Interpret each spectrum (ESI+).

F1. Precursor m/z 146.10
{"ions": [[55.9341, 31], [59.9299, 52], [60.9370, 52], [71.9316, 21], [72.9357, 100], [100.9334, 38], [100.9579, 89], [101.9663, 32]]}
Reads as inorganic or metal-containing ion. Retention 12.1 min.

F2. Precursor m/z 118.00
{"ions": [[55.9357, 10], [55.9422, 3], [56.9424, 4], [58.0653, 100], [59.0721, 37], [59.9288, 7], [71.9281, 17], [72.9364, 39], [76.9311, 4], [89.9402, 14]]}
Reads as inorganic or metal-containing ion. Retention 12.1 min.

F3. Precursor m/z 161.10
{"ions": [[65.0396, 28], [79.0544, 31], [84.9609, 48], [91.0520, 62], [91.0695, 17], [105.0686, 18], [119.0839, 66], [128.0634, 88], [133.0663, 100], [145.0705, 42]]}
Reads as inorganic or metal-containing ion. A better scan would help confirm this. Retention 12.1 min.

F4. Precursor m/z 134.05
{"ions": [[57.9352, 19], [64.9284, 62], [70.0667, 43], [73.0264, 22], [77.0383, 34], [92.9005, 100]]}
Reads as inorganic or metal-containing ion. A better scan would help confirm this. Retention 12.1 min.

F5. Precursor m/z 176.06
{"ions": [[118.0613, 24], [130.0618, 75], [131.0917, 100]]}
Reads as inorganic or metal-containing ion. A better scan would help confirm this. Retention 12.1 min.

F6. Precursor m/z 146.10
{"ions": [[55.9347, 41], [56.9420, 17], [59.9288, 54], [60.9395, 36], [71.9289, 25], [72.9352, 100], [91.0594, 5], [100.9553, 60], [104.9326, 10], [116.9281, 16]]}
Reads as inorganic or metal-containing ion. Retention 12.1 min.

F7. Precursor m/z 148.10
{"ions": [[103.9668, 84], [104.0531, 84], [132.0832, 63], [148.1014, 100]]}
Reads as inorganic or metal-containing ion. A better scan would help confirm this. Retention 12.1 min.

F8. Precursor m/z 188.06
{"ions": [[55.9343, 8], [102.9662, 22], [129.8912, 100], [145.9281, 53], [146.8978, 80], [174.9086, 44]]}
Reads as inorganic or metal-containing ion. Retention 12.1 min.

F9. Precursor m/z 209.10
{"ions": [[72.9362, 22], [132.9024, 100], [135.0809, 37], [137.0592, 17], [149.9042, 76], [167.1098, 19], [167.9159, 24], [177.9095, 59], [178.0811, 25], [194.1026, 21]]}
Reads as inorganic or metal-containing ion. A better scan would help confirm this. Retention 12.1 min.

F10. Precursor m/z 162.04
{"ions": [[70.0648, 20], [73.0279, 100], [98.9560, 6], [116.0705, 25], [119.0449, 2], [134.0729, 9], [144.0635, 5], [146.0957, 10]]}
No annotation. Retention 12.1 min.

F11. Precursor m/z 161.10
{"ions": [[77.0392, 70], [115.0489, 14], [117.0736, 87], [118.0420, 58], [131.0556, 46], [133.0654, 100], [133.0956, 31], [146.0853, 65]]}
Reads as inorganic or metal-containing ion. A better scan would help confirm this. Retention 12.1 min.

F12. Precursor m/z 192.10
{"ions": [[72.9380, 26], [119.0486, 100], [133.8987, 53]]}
Reads as inorganic or metal-containing ion. A better scan would help confirm this. Retention 12.1 min.

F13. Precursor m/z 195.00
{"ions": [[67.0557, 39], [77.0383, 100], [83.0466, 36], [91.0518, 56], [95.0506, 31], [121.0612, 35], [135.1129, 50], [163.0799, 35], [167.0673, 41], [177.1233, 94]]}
No annotation. Retention 12.1 min.

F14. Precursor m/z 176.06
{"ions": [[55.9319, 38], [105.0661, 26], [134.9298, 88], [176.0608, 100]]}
Reads as inorganic or metal-containing ion. A better scan would help confirm this. Retention 12.1 min.

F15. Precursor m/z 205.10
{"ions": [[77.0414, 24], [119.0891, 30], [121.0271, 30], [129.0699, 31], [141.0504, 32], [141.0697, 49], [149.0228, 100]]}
Fragments with one fitting formula: 141.0697 C11H9+, 129.0699 C10H9+. Retention 12.1 min.

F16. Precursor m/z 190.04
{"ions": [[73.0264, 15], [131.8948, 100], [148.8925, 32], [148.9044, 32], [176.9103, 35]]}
Reads as inorganic or metal-containing ion. A better scan would help confirm this. Retention 12.1 min.

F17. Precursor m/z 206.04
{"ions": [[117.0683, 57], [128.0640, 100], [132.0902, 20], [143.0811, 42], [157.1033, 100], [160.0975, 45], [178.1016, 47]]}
Reads as inorganic or metal-containing ion. A better scan would help confirm this. Retention 12.1 min.

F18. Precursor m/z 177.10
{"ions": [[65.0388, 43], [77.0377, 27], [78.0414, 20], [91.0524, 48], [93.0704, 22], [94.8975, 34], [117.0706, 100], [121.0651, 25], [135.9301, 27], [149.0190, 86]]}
Reads as inorganic or metal-containing ion. A better scan would help confirm this. Retention 12.1 min.

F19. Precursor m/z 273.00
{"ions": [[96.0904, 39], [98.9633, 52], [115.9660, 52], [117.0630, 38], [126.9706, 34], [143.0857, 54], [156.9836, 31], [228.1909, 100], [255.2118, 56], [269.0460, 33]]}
Unknown. Retention 12.1 min.

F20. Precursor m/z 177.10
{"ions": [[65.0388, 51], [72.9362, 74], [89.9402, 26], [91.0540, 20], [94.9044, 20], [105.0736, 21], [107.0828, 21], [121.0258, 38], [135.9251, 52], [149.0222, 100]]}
Reads as inorganic or metal-containing ion. A better scan would help confirm this. Retention 12.1 min.

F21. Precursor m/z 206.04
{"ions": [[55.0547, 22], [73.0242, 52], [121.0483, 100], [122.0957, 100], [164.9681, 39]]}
Reads as inorganic or metal-containing ion. A better scan would help confirm this. Retention 12.1 min.

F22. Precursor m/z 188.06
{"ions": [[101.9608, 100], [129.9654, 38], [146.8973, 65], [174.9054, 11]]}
Reads as inorganic or metal-containing ion. A better scan would help confirm this. Retention 12.1 min.

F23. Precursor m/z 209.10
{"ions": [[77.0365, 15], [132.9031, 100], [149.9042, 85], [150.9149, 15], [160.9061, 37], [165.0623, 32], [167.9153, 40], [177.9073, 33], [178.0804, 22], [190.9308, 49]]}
Reads as inorganic or metal-containing ion. Retention 12.1 min.

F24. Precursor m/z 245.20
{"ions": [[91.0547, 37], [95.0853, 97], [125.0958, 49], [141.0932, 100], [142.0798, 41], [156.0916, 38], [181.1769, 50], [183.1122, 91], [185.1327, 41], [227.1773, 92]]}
Reads as inorganic or metal-containing ion. A better scan would help confirm this. Retention 12.1 min.

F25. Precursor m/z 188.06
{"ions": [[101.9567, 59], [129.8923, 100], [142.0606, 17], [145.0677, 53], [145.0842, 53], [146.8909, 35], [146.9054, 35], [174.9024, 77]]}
Reads as inorganic or metal-containing ion. A better scan would help confirm this. Retention 12.1 min.

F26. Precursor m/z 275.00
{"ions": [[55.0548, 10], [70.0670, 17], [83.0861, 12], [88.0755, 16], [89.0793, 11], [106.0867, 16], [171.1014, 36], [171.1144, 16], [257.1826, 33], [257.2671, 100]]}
Unassigned. Retention 12.1 min.

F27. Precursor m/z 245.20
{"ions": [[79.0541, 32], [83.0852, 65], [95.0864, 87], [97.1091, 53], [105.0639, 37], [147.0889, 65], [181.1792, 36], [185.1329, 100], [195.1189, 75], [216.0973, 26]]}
Reads as inorganic or metal-containing ion. A better scan would help confirm this. Retention 12.1 min.

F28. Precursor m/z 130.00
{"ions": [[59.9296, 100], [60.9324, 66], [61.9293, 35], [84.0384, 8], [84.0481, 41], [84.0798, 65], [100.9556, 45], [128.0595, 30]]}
Reads as inorganic or metal-containing ion. Retention 12.1 min.

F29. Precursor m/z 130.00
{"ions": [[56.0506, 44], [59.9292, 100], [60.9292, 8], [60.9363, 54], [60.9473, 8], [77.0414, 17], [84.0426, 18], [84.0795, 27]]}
Reads as inorganic or metal-containing ion. Retention 12.1 min.

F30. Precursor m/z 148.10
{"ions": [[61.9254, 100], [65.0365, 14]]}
Reads as inorganic or metal-containing ion. A better scan would help confirm this. Retention 12.1 min.

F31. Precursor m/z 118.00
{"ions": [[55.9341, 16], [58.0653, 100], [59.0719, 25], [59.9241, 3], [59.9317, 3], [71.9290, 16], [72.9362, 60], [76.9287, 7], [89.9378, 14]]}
Reads as inorganic or metal-containing ion. Retention 12.1 min.

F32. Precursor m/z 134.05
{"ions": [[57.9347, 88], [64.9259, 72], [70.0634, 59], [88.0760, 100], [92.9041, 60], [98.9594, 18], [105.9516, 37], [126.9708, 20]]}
Reads as inorganic or metal-containing ion. Retention 12.1 min.

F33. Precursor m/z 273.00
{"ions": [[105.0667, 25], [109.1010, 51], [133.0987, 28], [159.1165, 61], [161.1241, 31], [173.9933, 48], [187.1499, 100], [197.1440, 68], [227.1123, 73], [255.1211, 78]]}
Reads as inorganic or metal-containing ion. A better scan would help confirm this. Retention 12.0 min.

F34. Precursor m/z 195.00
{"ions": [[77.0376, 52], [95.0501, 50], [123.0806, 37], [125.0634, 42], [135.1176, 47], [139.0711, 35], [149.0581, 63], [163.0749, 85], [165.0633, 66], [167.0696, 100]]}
Unknown. Retention 12.1 min.

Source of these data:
Organism: Mus musculus
Mass spectrometer: ABI Sciex 5600 TripleTOF
Material: serum
Genotype: Ahr heterozygous (Ahr+/-)
Treatment: none (chow diet)
This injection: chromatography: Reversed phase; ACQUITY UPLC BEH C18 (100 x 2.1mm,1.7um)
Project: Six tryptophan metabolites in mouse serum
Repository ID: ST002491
